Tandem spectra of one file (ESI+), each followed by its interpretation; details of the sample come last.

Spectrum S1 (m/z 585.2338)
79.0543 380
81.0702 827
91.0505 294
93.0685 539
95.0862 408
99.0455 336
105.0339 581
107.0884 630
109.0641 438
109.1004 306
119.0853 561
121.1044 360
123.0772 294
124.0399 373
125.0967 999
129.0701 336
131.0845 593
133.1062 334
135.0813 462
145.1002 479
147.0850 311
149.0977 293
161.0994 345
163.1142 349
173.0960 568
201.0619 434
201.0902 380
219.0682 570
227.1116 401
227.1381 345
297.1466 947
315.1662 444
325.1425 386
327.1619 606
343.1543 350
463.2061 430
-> Ranked ion formulas (unconfirmed): C31H37O11+, score 0.34. Small ions: 99.0455 C5H7O2+, 95.0862 C7H11+, 81.0702 C6H9+. Elutes at 4.3 min.

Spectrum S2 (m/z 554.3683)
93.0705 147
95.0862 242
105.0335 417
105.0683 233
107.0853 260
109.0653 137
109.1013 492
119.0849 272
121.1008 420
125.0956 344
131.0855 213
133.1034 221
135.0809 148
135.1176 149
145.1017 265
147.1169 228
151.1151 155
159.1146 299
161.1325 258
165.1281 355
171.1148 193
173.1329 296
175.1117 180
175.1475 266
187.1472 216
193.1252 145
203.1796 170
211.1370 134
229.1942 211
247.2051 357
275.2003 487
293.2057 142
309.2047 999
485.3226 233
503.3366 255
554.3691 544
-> Tentative composition C30H52NO8+. Elutes at 4.4 min.
Assigned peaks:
93.0705: C7H9+
95.0862: C7H11+
105.0335: C7H5O+
105.0683: C8H9+
107.0853: C8H11+
109.0653: C7H9O+
109.1013: C8H13+
119.0849: C9H11+
125.0956: C8H13O+
131.0855: C10H11+
135.0809: C9H11O+
135.1176: C10H15+
145.1017: C11H13+
147.1169: C11H15+
159.1146: C12H15+
161.1325: C12H17+
165.1281: C11H17O+
171.1148: C13H15+
173.1329: C13H17+
175.1117: C12H15O+
175.1475: C13H19+
187.1472: C14H19+
203.1796: C15H23+
229.1942: C17H25+
247.2051: C17H27O+
275.2003: C18H27O2+
309.2047: C18H29O4+
554.3691: C30H52NO8+ (precursor)

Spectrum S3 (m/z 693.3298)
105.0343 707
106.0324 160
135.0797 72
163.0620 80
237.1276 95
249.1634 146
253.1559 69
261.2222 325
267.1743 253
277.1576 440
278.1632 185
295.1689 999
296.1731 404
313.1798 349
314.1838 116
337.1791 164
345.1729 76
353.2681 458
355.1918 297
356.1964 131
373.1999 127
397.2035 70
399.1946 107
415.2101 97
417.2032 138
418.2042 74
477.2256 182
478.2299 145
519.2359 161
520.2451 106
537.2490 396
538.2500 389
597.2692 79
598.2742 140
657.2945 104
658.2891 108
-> Ranked ion formulas (unconfirmed): C39H49O11+, score 0.08. Precursor loses H2O + NH3 to 658.2891. Elutes at 4.5 min.

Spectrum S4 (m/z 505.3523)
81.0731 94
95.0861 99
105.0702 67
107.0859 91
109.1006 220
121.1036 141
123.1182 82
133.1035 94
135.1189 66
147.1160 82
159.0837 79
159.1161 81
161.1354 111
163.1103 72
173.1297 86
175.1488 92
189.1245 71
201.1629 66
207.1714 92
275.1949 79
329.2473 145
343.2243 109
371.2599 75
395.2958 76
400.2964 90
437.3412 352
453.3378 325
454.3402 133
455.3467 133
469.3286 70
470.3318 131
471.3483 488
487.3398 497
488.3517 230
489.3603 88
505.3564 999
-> Tentative composition C30H49O6+. Elutes at 4.3 min.

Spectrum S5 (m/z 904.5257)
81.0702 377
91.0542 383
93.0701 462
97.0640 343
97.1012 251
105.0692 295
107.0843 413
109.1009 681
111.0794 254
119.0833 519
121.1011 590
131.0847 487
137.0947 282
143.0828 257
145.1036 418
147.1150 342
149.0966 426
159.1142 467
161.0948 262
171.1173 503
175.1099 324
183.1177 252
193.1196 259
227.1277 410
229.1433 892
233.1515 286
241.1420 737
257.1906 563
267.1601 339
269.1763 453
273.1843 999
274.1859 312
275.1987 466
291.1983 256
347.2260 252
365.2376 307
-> Small ions: 97.1012 C7H13+. Elutes at 4.4 min.

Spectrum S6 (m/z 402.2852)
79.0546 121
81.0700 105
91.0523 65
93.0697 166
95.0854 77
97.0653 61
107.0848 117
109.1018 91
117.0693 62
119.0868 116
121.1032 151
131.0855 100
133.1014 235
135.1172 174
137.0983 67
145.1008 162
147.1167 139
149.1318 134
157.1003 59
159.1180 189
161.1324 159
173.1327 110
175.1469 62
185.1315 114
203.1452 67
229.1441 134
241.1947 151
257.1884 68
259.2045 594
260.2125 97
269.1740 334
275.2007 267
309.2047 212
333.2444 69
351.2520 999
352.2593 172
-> Ion C21H40NO6+, likely [M+NH4]+ of C21H36O6; structure open. Elutes at 4.4 min.
Assigned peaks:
79.0546: C6H7+
81.0700: C6H9+
91.0523: C7H7+
93.0697: C7H9+
95.0854: C7H11+
97.0653: C6H9O+
107.0848: C8H11+
109.1018: C8H13+
117.0693: C9H9+
119.0868: C9H11+
131.0855: C10H11+
135.1172: C10H15+
145.1008: C11H13+
147.1167: C11H15+
149.1318: C11H17+
157.1003: C12H13+
159.1180: C12H15+
161.1324: C12H17+
173.1327: C13H17+
175.1469: C13H19+
185.1315: C14H17+
229.1441: C12H21O4+ loss of C9H19NO2
241.1947: C18H25+ loss of C3H15NO6
257.1884: C18H25O+ loss of C3H15NO5
259.2045: C18H27O+ loss of C3H13NO5
269.1740: C15H25O4+ loss of C6H15NO2
275.2007: C18H27O2+ loss of C3H13NO4
309.2047: C18H29O4+ loss of C3H11NO2

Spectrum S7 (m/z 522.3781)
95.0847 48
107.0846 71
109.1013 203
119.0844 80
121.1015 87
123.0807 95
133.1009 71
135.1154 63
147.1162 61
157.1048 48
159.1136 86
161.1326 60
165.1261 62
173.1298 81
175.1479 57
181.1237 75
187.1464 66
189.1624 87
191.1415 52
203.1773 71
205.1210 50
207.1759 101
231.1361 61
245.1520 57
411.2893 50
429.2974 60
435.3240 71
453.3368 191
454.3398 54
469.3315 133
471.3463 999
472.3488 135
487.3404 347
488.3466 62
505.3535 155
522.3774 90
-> Ion C30H52NO6+, likely [M+NH4]+ of C30H48O6; structure open. Elutes at 4.4 min.

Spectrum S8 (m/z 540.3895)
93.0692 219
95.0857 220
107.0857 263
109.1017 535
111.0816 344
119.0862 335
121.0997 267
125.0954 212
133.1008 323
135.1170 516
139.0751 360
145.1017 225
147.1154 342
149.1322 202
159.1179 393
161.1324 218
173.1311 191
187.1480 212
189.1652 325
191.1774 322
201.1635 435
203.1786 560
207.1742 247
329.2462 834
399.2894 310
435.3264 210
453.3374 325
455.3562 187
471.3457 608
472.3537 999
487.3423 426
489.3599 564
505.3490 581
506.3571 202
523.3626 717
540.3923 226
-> Ion C30H54NO7+, likely [M+NH4]+ of C30H50O7; structure open. Elutes at 4.4 min.
Assigned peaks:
93.0692: C7H9+
95.0857: C7H11+
107.0857: C8H11+
109.1017: C8H13+
111.0816: C7H11O+
119.0862: C9H11+
125.0954: C8H13O+
135.1170: C10H15+
139.0751: C8H11O2+
145.1017: C11H13+
147.1154: C11H15+
149.1322: C11H17+
159.1179: C12H15+
161.1324: C12H17+
173.1311: C13H17+
187.1480: C14H19+
189.1652: C14H21+
191.1774: C14H23+
201.1635: C15H21+
203.1786: C15H23+
207.1742: C14H23O+
435.3264: C23H47O7+ loss of C7H7N
487.3423: C30H47O5+ loss of 2 H2O + NH3
505.3490: C30H49O6+ loss of H2O + NH3
523.3626: C30H51O7+ loss of NH3
540.3923: C30H54NO7+ (precursor)

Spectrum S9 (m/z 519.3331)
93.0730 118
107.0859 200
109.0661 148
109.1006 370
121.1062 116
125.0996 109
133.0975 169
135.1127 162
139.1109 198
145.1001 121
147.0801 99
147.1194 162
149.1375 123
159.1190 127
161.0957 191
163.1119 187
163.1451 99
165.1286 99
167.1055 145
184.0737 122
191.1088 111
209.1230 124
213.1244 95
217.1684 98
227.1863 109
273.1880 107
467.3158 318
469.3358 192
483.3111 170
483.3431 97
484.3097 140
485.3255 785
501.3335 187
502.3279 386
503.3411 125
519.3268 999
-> Ion formula C30H47O7+; adduct and structure open. Another ion of the same compound would help confirm this. Elutes at 4.3 min.

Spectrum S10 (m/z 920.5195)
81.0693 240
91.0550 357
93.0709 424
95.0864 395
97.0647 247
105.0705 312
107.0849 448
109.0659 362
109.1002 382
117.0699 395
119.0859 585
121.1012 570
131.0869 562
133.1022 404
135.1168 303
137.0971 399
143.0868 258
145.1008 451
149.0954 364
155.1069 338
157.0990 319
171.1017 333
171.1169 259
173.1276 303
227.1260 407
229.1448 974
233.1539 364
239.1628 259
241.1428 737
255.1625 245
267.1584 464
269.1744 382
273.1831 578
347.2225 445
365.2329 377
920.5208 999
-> Tentative composition C45H78NO18+. A better scan would help confirm this. Elutes at 4.3 min.
Assigned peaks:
81.0693: C6H9+
91.0550: C7H7+
93.0709: C7H9+
95.0864: C7H11+
97.0647: C6H9O+
105.0705: C8H9+
107.0849: C8H11+
109.0659: C7H9O+
109.1002: C8H13+
117.0699: C9H9+
119.0859: C9H11+
131.0869: C10H11+
135.1168: C10H15+
137.0971: C9H13O+
143.0868: C11H11+
145.1008: C11H13+
149.0954: C10H13O+
155.1069: C9H15O2+
157.0990: C12H13+
171.1017: C9H15O3+
171.1169: C13H15+
227.1260: C12H19O4+
229.1448: C12H21O4+
233.1539: C15H21O2+
239.1628: C14H23O3+
241.1428: C13H21O4+
267.1584: C15H23O4+
269.1744: C15H25O4+
273.1831: C18H25O2+
347.2225: C21H31O4+
365.2329: C21H33O5+
920.5208: C45H78NO18+ (precursor)

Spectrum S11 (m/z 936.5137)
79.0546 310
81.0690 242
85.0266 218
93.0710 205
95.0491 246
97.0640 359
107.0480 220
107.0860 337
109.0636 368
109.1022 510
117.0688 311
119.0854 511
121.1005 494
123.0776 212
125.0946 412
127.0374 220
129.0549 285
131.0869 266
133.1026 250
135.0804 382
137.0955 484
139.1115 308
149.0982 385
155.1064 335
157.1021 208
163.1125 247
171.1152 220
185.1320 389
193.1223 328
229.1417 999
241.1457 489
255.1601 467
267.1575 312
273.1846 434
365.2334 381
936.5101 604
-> Small ions: 109.1022 C8H13+, 107.0860 C8H11+, 93.0710 C7H9+, 79.0546 C6H7+. Elutes at 4.4 min.

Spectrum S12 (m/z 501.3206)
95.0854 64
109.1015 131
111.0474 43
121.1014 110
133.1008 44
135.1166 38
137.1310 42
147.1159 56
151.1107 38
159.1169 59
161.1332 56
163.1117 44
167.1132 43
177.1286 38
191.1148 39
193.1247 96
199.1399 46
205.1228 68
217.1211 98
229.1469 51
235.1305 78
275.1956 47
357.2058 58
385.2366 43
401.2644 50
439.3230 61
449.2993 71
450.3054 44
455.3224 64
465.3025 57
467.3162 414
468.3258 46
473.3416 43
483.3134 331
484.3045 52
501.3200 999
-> Tentative composition C30H45O6+. Elutes at 4.3 min.
Assigned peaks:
95.0854: C7H11+
109.1015: C8H13+
135.1166: C10H15+
137.1310: C10H17+
147.1159: C11H15+
151.1107: C10H15O+
159.1169: C12H15+
161.1332: C12H17+
163.1117: C11H15O+
177.1286: C12H17O+
205.1228: C13H17O2+
217.1211: C14H17O2+
235.1305: C14H19O3+
357.2058: C22H29O4+ loss of C8H16O2
385.2366: C24H33O4+ loss of C6H12O2
401.2644: C25H37O4+ loss of C5H8O2
439.3230: C29H43O3+ loss of CH2O3
465.3025: C30H41O4+ loss of 2 H2O
483.3134: C30H43O5+ loss of H2O
501.3200: C30H45O6+ (precursor)

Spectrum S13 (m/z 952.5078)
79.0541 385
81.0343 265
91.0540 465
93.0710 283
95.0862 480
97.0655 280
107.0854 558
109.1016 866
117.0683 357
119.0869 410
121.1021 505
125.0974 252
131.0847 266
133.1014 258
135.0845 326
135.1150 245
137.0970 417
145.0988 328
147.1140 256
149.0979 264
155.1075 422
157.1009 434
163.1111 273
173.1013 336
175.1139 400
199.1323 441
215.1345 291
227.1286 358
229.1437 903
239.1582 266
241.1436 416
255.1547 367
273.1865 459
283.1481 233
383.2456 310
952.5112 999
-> Small ions: 125.0974 C8H13O+, 109.1016 C8H13+, 95.0862 C7H11+, 93.0710 C7H9+. Elutes at 4.3 min.

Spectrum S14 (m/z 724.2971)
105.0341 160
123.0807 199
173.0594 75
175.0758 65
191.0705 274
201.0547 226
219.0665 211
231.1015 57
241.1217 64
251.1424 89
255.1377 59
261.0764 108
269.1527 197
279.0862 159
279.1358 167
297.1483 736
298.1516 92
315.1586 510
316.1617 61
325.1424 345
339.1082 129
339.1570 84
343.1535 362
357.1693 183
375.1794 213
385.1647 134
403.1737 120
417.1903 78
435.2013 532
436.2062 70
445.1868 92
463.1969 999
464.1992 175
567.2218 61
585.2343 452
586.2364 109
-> [M+NH4]+ of C38H42O13; a weak lead is C=C1C(OC(=O)c2ccccc2)C(O)C(=O)C(C)(C)C=CC(C)C(=O)C2(OC(C)=O)C(C1OC(=O)c1ccccc1)C(OC(C)=O)C(C)(O)C2O or something close to it. Elutes at 4.4 min.
Structure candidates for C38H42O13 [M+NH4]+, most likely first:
C=C1C(OC(=O)c2ccccc2)C(O)C(=O)C(C)(C)C=CC(C)C(=O)C2(OC(C)=O)C(C1OC(=O)c1ccccc1)C(OC(C)=O)C(C)(O)C2O 0.27
other 0.73
Assigned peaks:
105.0341: C7H5O+
123.0807: C8H11O+
173.0594: C11H9O2+
175.0758: C11H11O2+
191.0705: C11H11O3+
201.0547: C12H9O3+
219.0665: C12H11O4+
231.1015: C14H15O3+
241.1217: C16H17O2+
251.1424: C18H19O+
255.1377: C17H19O2+
261.0764: C14H13O5+
269.1527: C18H21O2+
279.0862: C14H15O6+
279.1358: C19H19O2+
297.1483: C19H21O3+
315.1586: C19H23O4+
325.1424: C20H21O4+
339.1082: C16H19O8+
339.1570: C21H23O4+
343.1535: C20H23O5+
357.1693: C21H25O5+
375.1794: C21H27O6+
385.1647: C22H25O6+
403.1737: C22H27O7+
417.1903: C23H29O7+
463.1969: C24H31O9+
567.2218: C31H35O10+ loss of C7H11NO3
585.2343: C31H37O11+ loss of C7H9NO2

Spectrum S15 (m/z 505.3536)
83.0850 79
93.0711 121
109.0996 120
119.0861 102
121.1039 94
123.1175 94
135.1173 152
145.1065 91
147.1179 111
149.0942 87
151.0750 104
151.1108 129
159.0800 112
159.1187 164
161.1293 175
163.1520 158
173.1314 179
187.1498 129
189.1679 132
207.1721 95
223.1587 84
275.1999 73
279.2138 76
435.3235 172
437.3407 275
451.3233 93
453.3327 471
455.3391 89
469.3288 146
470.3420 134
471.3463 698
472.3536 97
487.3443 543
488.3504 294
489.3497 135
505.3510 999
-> Tentative composition C30H49O6+. Elutes at 4.2 min.
Assigned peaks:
83.0850: C6H11+
93.0711: C7H9+
109.0996: C8H13+
119.0861: C9H11+
123.1175: C9H15+
135.1173: C10H15+
147.1179: C11H15+
149.0942: C10H13O+
151.0750: C9H11O2+
151.1108: C10H15O+
159.0800: C11H11O+
173.1314: C13H17+
187.1498: C14H19+
207.1721: C14H23O+
275.1999: C18H27O2+
279.2138: C14H31O5+
451.3233: C30H43O3+ loss of 3 H2O
469.3288: C30H45O4+ loss of 2 H2O
487.3443: C30H47O5+ loss of H2O
505.3510: C30H49O6+ (precursor)

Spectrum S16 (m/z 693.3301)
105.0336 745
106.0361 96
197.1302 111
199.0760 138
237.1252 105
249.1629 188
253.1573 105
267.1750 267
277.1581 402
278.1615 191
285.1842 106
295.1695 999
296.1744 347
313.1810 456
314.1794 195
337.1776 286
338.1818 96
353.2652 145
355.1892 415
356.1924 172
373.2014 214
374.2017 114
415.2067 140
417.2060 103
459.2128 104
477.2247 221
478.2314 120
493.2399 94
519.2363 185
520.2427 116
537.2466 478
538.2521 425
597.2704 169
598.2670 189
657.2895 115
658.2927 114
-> Precursor loses H2O + NH3 to 658.2927. Elutes at 4.2 min.

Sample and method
Species: Euphorbia cyparissias
Mass spectrometer: Maxis II q-TOF
Preparation in this study: Plant extracts analysed on a Maxis II q-TOF with MS2 acquisition; solvent blanks and pooled QC injections interspersed.
Data set: Various plant parts
